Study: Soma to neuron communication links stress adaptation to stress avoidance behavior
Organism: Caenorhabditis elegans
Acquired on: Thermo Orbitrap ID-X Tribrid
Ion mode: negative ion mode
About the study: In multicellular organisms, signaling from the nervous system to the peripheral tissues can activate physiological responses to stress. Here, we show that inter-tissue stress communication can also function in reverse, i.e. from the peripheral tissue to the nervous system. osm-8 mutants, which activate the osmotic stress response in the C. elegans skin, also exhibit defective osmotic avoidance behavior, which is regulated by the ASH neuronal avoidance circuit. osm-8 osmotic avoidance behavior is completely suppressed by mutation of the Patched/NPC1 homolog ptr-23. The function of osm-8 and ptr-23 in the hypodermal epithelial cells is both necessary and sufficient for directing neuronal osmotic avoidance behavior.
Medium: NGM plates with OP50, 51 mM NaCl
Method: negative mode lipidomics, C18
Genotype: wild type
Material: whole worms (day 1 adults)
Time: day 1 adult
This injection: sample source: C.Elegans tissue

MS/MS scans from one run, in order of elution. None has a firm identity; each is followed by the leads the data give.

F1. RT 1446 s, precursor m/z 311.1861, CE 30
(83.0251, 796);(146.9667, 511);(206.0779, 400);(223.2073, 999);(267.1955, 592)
Losses from the precursor: CO2 to 267.1955. Best ion formula, uncertain: C17H27O5-. The spectrum may be mixed.

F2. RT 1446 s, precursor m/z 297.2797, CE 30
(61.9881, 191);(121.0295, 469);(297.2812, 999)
Best ion formula, uncertain: C19H37O2-. This scan alone may not settle the call. The spectrum may be mixed.

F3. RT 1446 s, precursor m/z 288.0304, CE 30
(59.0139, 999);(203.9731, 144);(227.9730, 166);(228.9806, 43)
Tentative formulas, best first: C7H15NO7PS- (score 0.14, explains 91%). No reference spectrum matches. The spectrum may be mixed.

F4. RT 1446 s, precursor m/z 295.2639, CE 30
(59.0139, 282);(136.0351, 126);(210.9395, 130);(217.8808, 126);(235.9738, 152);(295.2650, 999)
Best ion formula, uncertain: C19H35O2-. This scan alone may not settle the call. The spectrum may be mixed.

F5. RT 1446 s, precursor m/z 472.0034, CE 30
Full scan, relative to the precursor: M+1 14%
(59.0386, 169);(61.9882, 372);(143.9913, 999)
Reads as salt cluster ion (C10H15NO13Na5-). This scan alone may not settle the call.

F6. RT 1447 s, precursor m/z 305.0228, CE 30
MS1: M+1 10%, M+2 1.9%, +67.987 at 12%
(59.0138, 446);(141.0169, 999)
Reads as salt cluster ion (C8H12O8Na3-).

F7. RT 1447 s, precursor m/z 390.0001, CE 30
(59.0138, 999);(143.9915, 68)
Reads as salt cluster ion (C8H12NO11Na4-). The spectrum may be mixed.

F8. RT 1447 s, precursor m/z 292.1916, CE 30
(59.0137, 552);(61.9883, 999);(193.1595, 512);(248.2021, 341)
Losses from the precursor: CO2 to 248.2021. Best ion formula, uncertain: C17H26NO3-. Another ion of the same compound would help confirm this. The spectrum may be mixed.

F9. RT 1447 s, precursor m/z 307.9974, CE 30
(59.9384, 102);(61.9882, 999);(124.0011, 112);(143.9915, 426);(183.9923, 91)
Reads as salt cluster ion (C6H9NO9Na3-).

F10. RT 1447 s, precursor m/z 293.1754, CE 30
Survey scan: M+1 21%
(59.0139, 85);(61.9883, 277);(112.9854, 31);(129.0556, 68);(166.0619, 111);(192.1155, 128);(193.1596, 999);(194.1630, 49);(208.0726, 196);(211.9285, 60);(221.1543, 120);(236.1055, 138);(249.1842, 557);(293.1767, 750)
Composition C17H25O4-; not identified further. This scan alone may not settle the call.

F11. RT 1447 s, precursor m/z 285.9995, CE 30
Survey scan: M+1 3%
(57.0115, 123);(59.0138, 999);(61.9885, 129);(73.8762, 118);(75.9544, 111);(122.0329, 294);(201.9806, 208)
Tentative formulas, best first: C7H10Cl2N3O5- (score 0.16, explains 70%); C6H10ClN3O6P- (score 0.15, explains 70%); C5H10N3O7P2- (score 0.11, explains 70%). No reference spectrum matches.

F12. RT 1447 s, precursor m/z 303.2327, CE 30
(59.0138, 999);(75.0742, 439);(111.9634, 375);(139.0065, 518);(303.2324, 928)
Composition C20H31O2-; not identified further. This scan alone may not settle the call. The spectrum may be mixed.

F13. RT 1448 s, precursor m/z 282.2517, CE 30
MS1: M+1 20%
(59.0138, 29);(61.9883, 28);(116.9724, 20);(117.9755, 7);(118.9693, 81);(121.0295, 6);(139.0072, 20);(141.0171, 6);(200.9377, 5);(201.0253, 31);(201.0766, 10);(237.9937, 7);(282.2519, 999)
Best ion formula, uncertain: C18H33O2-. What was isolated is the M+1 isotope of that ion.

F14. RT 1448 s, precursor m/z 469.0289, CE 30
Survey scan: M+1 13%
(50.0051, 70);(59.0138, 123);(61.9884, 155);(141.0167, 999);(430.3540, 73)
Reads as salt cluster ion (C12H18O12Na5-).

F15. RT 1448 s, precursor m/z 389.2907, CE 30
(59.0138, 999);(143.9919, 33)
Best ion formula, uncertain: C21H41O6-. The spectrum may be mixed.

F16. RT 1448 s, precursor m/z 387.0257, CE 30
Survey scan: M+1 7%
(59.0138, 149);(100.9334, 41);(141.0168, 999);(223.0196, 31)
Reads as salt cluster ion (C10H15O10Na4-).
